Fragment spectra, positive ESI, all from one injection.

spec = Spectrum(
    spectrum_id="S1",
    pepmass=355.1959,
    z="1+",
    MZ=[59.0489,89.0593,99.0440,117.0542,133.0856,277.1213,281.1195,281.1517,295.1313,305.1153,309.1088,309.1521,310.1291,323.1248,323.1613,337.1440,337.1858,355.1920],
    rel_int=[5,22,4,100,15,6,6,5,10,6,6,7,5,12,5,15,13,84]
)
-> Formula candidates: C15H31O9+ (score 0.80, explains 40%). If right, neutral C15H30O9, [M+H]+. If C15H31O9+: fragments: 133.0856 C6H13O3+, 117.0542 C5H9O3+, 99.0440 C5H7O2+, 89.0593 C4H9O2+, 59.0489 C3H7O+. Retention time: 222 s.

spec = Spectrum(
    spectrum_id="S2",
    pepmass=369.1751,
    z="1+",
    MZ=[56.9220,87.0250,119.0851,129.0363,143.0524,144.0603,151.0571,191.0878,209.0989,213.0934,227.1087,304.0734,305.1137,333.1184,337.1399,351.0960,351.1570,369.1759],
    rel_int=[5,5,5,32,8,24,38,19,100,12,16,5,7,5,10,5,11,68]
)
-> Composition C15H29O10+; not identified further. A better scan would help confirm this. Retention time: 225 s.

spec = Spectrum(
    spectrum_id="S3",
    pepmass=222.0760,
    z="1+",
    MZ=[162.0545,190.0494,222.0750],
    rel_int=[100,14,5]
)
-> C11H12NO4+; most likely C11H11NO4 as [M+H]+. No structure assigned. Estimated probability 0.78. Retention time: 233 s.
Peaks:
222.0750 C11H12NO4+ (precursor)
190.0494 C10H8NO3+ loss of CH4O
162.0545 C9H8NO2+ loss of C2H4O2

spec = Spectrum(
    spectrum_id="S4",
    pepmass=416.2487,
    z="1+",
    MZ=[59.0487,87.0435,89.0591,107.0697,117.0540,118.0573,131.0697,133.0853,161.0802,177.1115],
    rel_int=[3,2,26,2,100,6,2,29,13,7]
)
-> [M+NH4]+ of C17H34O10, probably COC(=O)COCCOCCOCCOCCOCCOCCOCCO. Class: Carboxylic acids and derivatives. Estimated probability 0.70. Retention time: 235 s.
Candidates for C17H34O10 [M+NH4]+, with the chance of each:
COC(=O)COCCOCCOCCOCCOCCOCCOCCO, p=70%
O=C(O)CCOCCOCCOCCOCCOCCOCCOCCO, p=4%
something else, p=26%
Peaks:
177.1115 C8H17O4+ (piece *CCOCCOCCOCCO)
161.0802 C7H13O4+
133.0853 C6H13O3+ (piece *CCOCCOCCO)
117.0540 C5H9O3+
89.0591 C4H9O2+ (piece *CCOCCO)

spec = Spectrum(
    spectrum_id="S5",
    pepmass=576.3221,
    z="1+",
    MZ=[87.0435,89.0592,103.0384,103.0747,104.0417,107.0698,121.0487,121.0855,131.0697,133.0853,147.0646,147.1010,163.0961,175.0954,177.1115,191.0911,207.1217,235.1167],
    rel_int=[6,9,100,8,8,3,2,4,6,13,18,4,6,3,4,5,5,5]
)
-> [M+NH4]+ of C24H46O14; a weak lead is COC(=O)CCOCCOCCOCCOCCOCCOCCOCCOCCOCCOCC(=O)O or something close to it. Class: Carboxylic acids and derivatives. Estimated probability 0.50. Retention time: 238 s.
Candidates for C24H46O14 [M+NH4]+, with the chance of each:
COC(=O)CCOCCOCCOCCOCCOCCOCCOCCOCCOCCOCC(=O)O, p=27%
O=CCOCCOCCOCCOCCOCCOCCOCCOCCOCCOCCOCC(=O)O, p=14%
CC(=O)OCCOCCOCCOCCOCCOCCOCCOCCOCCOCCOCC(=O)O, p=14%
COC(=O)COCCOCCOCCOCCOCCOCCOCCOCCOCCOCC(=O)OC, p=4%
something else, p=41%
Peaks:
235.1167 C10H19O6+
207.1217 C9H19O5+
191.0911 C8H15O5+
177.1115 C8H17O4+
163.0961 C7H15O4+
147.0646 C6H11O4+
133.0853 C6H13O3+
131.0697 C6H11O3+
103.0747 C5H11O2+
103.0384 C4H7O3+
89.0592 C4H9O2+
87.0435 C4H7O2+

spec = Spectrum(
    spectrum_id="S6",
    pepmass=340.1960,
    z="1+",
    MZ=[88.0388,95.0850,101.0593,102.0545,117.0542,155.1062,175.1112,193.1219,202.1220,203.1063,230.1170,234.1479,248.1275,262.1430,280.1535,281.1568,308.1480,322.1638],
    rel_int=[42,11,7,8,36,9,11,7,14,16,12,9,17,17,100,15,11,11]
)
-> Ion formula probably C14H30NO8+. A better scan would help confirm this. Retention time: 238 s.

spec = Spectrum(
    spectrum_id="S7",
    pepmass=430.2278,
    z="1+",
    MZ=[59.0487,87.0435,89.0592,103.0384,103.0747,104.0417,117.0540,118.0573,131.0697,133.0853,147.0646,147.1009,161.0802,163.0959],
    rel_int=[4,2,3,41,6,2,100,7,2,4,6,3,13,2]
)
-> [M+NH4]+ of C17H32O11, probably COC(=O)COCCOCCOCCOCCOCCOCCOCC(=O)O. Class: Carboxylic acids and derivatives. Estimated probability 0.74. Retention time: 239 s.
Candidates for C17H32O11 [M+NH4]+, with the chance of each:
COC(=O)COCCOCCOCCOCCOCCOCCOCC(=O)O, p=74%
something else, p=26%
Peaks:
161.0802 C7H13O4+ (piece *CCOCCOCC(=O)OC)
147.0646 C6H11O4+
117.0540 C5H9O3+ (piece *CCOCC(=O)OC)
103.0747 C5H11O2+
103.0384 C4H7O3+

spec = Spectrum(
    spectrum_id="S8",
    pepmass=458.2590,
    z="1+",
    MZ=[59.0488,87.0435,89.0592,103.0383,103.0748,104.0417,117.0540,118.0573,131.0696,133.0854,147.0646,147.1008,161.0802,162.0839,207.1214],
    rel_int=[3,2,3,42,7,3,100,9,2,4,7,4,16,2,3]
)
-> [M+NH4]+ of C19H36O11; a weak lead is COC(=O)CCOCCOCCOCCOCCOCCOCCOCC(=O)OC or something close to it. Class: Carboxylic acids and derivatives. Estimated probability 0.51. Retention time: 239 s.
Candidates, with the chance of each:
COC(=O)CCOCCOCCOCCOCCOCCOCCOCC(=O)OC as [M+NH4]+, p=34%
NOCCOCCOCCOCCOCCOCCOCCOCCOCCC(=O)O as [M+H]+, p=16%
COC(=O)CCOCCOCCOCCOCCOCCOCCOCCC(=O)O as [M+NH4]+, p=3%
something else, p=47%
Peaks:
161.0802 C7H13O4+
147.0646 C6H11O4+
133.0854 C6H13O3+
117.0540 C5H9O3+
103.0748 C5H11O2+
103.0383 C4H7O3+

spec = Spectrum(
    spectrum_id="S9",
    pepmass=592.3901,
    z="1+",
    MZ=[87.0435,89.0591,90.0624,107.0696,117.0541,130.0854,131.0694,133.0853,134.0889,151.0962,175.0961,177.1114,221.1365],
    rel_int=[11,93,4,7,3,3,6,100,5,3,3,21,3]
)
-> C26H58NO13+; most likely C26H54O13 as [M+NH4]+. No structure assigned. Class: Organooxygen compounds. Estimated probability 0.77. Retention time: 242 s.
Candidates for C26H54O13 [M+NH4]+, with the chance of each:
CCOCCOCCOCCOCCOCCOCCOCCOCCOCCOCCOCCOCCO, p=43%
OCCOCCOCCOCCOCCOCCCCOCCOCCOCCOCCOCCOCCO, p=5%
something else, p=52%
Peaks:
177.1114 C8H17O4+
133.0853 C6H13O3+
131.0694 C6H11O3+
107.0696 C4H11O3+
89.0591 C4H9O2+
87.0435 C4H7O2+

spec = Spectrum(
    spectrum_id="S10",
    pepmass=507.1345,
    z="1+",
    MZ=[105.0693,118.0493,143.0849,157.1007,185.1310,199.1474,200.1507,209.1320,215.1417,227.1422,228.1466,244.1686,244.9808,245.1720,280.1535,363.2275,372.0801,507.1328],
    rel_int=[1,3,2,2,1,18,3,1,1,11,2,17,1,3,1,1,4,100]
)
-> Fragments with one fitting formula: 157.1007 C12H13+, 143.0849 C11H11+, 118.0493 C4H8NO3+. Retention time: 243 s.

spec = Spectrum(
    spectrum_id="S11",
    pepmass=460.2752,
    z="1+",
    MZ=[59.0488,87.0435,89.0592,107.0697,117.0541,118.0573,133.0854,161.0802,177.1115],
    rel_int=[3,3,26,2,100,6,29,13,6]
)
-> [M+NH4]+ of C19H38O11, probably COC(=O)COCCOCCOCCOCCOCCOCCOCCOCCO. Class: Carboxylic acids and derivatives. Estimated probability 0.73. Retention time: 247 s.
Candidates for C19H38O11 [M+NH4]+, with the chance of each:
COC(=O)COCCOCCOCCOCCOCCOCCOCCOCCO, p=73%
O=C(O)CCOCCOCCOCCOCCOCCOCCOCCOCCO, p=5%
something else, p=22%
Peaks:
177.1115 C8H17O4+ (piece *CCOCCOCCOCCO)
161.0802 C7H13O4+
133.0854 C6H13O3+ (piece *CCOCCOCCO)
117.0541 C5H9O3+
89.0592 C4H9O2+ (piece *CCOCCO)

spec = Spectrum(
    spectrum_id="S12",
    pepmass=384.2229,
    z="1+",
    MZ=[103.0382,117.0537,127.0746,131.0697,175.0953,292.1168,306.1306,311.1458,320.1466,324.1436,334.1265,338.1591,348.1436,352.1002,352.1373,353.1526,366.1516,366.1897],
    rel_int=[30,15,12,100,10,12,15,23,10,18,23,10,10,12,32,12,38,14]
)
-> Fragments with one fitting formula: 131.0697 C6H11O3+, 127.0746 C7H11O2+, 103.0382 C4H7O3+. Retention time: 247 s.

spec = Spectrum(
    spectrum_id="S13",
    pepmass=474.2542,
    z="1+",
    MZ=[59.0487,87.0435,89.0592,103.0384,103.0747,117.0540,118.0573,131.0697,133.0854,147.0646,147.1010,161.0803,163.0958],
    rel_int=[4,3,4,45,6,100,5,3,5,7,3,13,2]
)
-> [M+NH4]+ of C19H36O12, probably COC(=O)COCCOCCOCCOCCOCCOCCOCCOCC(=O)O. Class: Carboxylic acids and derivatives. Estimated probability 0.72. Retention time: 253 s.
Candidates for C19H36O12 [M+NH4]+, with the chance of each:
COC(=O)COCCOCCOCCOCCOCCOCCOCCOCC(=O)O, p=72%
something else, p=28%
Peaks:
161.0803 C7H13O4+ (piece *CCOCCOCC(=O)OC)
147.0646 C6H11O4+
133.0854 C6H13O3+
117.0540 C5H9O3+ (piece *CCOCC(=O)OC)
103.0747 C5H11O2+
103.0384 C4H7O3+

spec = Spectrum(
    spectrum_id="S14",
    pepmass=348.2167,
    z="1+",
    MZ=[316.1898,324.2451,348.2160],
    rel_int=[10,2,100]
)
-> C20H30NO4+; most likely C20H29NO4 as [M+H]+. No structure assigned. A better scan would help confirm this. Estimated probability 0.78. Retention time: 254 s.
Peaks:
348.2160 C20H30NO4+ (precursor)
316.1898 C19H26NO3+ loss of CH4O

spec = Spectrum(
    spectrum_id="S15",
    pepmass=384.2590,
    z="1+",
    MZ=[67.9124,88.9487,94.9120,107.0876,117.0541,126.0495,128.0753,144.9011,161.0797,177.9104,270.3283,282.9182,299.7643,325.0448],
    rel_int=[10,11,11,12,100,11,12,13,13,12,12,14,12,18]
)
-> Composition C17H38NO8+; not identified further. A better scan would help confirm this. Retention time: 255 s.

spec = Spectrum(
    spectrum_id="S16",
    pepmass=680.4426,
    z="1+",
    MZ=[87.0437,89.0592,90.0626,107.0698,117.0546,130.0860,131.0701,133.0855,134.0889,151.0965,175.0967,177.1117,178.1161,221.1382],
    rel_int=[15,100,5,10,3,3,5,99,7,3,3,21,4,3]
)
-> C30H66NO15+; most likely C30H62O15 as [M+NH4]+. No structure assigned. Class: Organooxygen compounds. Estimated probability 0.87. Retention time: 258 s.
Candidates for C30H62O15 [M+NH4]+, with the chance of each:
CCOCCOCCOCCOCCOCCOCCOCCOCCOCCOCCOCCOCCOCCOCCO, p=43%
OCCOCCOCCOCCOCCOCCOCCCCOCCOCCOCCOCCOCCOCCOCCO, p=17%
something else, p=40%
Peaks:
177.1117 C8H17O4+
133.0855 C6H13O3+
131.0701 C6H11O3+
107.0698 C4H11O3+
89.0592 C4H9O2+
87.0437 C4H7O2+

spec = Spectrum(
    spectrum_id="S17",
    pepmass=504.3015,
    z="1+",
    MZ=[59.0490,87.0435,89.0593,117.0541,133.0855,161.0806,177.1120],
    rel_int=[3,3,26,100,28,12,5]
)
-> [M+NH4]+ of C21H42O12, probably COC(=O)COCCOCCOCCOCCOCCOCCOCCOCCOCCO. Class: Carboxylic acids and derivatives. Estimated probability 0.78. Retention time: 259 s.
Candidates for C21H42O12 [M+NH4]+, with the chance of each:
COC(=O)COCCOCCOCCOCCOCCOCCOCCOCCOCCO, p=78%
something else, p=22%
Peaks:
177.1120 C8H17O4+ (piece *CCOCCOCCOCCO)
161.0806 C7H13O4+
133.0855 C6H13O3+ (piece *CCOCCOCCO)
117.0541 C5H9O3+
89.0593 C4H9O2+ (piece *CCOCCO)

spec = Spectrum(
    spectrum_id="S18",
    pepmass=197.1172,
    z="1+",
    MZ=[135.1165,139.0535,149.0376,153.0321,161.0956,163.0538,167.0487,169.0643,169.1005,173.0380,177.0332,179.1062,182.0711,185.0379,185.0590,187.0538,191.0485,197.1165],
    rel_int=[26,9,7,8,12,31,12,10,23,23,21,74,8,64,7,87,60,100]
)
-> Composition C11H17O3+; not identified further. A better scan would help confirm this. Retention time: 260 s.

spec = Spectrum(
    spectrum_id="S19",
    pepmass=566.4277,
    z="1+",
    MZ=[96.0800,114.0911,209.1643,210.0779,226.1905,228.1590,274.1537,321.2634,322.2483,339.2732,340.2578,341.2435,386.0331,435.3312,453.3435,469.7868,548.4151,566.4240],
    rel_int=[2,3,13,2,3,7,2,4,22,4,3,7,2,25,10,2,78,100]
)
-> Tentatively O=C1CCCCCNC(=O)CCCCCNC(=O)CCCCCNC(=O)CCCCCNC(=O)CCCCCN1 (C30H55N5O5, [M+H]+). Estimated probability 0.56. Retention time: 261 s.
Candidates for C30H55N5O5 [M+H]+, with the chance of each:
O=C1CCCCCNC(=O)CCCCCNC(=O)CCCCCNC(=O)CCCCCNC(=O)CCCCCN1, p=56%
something else, p=44%
Peaks:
566.4240 C30H56N5O5+ (precursor)
548.4151 C30H54N5O4+ loss of H2O
435.3312 C24H43N4O3+ loss of C6H13NO2
322.2483 C18H32N3O2+
321.2634 C18H33N4O+
228.1590 C12H22NO3+
226.1905 C12H24N3O+
209.1643 C12H21N2O+
114.0911 C6H12NO+

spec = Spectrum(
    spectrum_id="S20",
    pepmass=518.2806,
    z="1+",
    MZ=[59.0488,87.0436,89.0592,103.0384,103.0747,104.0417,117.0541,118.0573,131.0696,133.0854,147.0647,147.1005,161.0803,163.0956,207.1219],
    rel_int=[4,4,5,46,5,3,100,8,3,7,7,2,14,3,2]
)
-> Tentatively COC(=O)COCCOCCOCCOCCOCCOCCOCCOCCOCC(=O)O (C21H40O13, [M+NH4]+). Class: Carboxylic acids and derivatives. Estimated probability 0.67. Retention time: 264 s.
Candidates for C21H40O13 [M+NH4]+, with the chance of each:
COC(=O)COCCOCCOCCOCCOCCOCCOCCOCCOCC(=O)O, p=67%
something else, p=33%
Peaks:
161.0803 C7H13O4+
147.0647 C6H11O4+
133.0854 C6H13O3+
117.0541 C5H9O3+
103.0747 C5H11O2+
103.0384 C4H7O3+
89.0592 C4H9O2+

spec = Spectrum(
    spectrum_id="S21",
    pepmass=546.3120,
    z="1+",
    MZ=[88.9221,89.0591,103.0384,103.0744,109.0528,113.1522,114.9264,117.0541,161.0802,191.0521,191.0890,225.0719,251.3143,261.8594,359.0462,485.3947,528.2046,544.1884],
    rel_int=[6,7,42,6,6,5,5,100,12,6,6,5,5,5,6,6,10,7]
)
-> C23H48NO13+; most likely C23H44O13 as [M+NH4]+. No structure assigned. Class: Carboxylic acids and derivatives. A better scan would help confirm this. Estimated probability 0.88. Retention time: 265 s.
Candidates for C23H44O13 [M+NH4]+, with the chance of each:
COC(=O)CCOCCOCCOCCOCCOCCOCCOCCOCCOCC(=O)OC, p=30%
COC(=O)CCOCCOCCOCCOCCOCCOCCOCCOCCOCCC(=O)O, p=8%
COC(=O)COCCOCCOCCOCCOCCOCCOCCOCCOCCOC(C)=O, p=4%
O=CCOCCOCCOCCOCCOCCOCCOCCOCCOCCOCCC(=O)O, p=3%
something else, p=55%
Peaks:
161.0802 C7H13O4+
117.0541 C5H9O3+
103.0744 C5H11O2+
103.0384 C4H7O3+
89.0591 C4H9O2+

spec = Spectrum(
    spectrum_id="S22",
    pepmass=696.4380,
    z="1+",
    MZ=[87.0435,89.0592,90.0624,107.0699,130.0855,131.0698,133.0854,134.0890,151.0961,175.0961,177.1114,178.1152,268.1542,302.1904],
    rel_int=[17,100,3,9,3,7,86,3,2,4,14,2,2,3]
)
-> [M+NH4]+ of C30H62O16, probably HO-PEG15-OH, OCCOCCOCCOCCOCCOCCOCCOCCOCCOCCOCCOCCOCCOCCOCCO. Class: Organooxygen compounds. Estimated probability 0.89. Retention time: 266 s.
Candidates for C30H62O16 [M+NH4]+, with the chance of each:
HO-PEG15-OH, OCCOCCOCCOCCOCCOCCOCCOCCOCCOCCOCCOCCOCCOCCOCCO, p=89%
something else, p=11%
Peaks:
177.1114 C8H17O4+ (piece *CCOCCOCCOCCO)
133.0854 C6H13O3+ (piece *CCOCCOCCO)
131.0698 C6H11O3+
107.0699 C4H11O3+ (piece *OCCOCCO)
89.0592 C4H9O2+ (piece *CCOCCO)
87.0435 C4H7O2+

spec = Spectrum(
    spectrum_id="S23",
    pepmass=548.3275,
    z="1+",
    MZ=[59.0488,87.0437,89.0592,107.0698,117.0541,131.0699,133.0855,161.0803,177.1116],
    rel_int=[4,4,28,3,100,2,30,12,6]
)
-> [M+NH4]+ of C23H46O13, probably COC(=O)COCCOCCOCCOCCOCCOCCOCCOCCOCCOCCO. Class: Carboxylic acids and derivatives. Estimated probability 0.73. Retention time: 269 s.
Candidates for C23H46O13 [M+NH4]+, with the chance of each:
COC(=O)COCCOCCOCCOCCOCCOCCOCCOCCOCCOCCO, p=73%
O=C(O)CCOCCOCCOCCOCCOCCOCCOCCOCCOCCOCCO, p=4%
something else, p=23%
Peaks:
177.1116 C8H17O4+ (piece *CCOCCOCCOCCO)
161.0803 C7H13O4+
133.0855 C6H13O3+ (piece *CCOCCOCCO)
117.0541 C5H9O3+
89.0592 C4H9O2+ (piece *CCOCCO)
87.0437 C4H7O2+

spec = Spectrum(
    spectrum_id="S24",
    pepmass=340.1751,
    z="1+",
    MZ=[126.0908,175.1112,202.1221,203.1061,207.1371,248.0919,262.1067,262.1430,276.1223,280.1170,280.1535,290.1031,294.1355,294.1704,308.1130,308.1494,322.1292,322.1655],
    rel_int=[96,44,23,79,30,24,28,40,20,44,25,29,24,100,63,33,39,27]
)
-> Losses from the precursor: C2H4O2 to 280.1535. Fragments with one fitting formula: 126.0908 C7H12NO+. Retention time: 271 s.

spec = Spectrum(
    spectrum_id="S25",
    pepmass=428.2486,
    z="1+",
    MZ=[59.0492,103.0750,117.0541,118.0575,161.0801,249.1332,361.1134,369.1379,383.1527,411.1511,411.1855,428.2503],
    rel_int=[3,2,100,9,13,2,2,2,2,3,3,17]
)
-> C18H38NO10+; most likely C18H34O10 as [M+NH4]+. No structure assigned. A better scan would help confirm this. Estimated probability 0.77. Retention time: 272 s.
Candidates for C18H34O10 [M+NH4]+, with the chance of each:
CCOC(=O)CCOCCOCCOCCOCCOCCOCC(=O)OC, p=31%
something else, p=69%
Peaks:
428.2503 C18H38NO10+ (precursor)
161.0801 C7H13O4+
117.0541 C5H9O3+

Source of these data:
Source given for the study: environmental samples
Mass spectrometer: LTQ Orbitrap Elite
This injection: latitude and longitude as deposited: 32.54 N, 117.13 W; material: seawater or river water; setting: surf zone; extract: PPL solid-phase extraction; site: Border Field; method: LC-MS/MS positive mode, LTQ Orbitrap Elite
Dataset: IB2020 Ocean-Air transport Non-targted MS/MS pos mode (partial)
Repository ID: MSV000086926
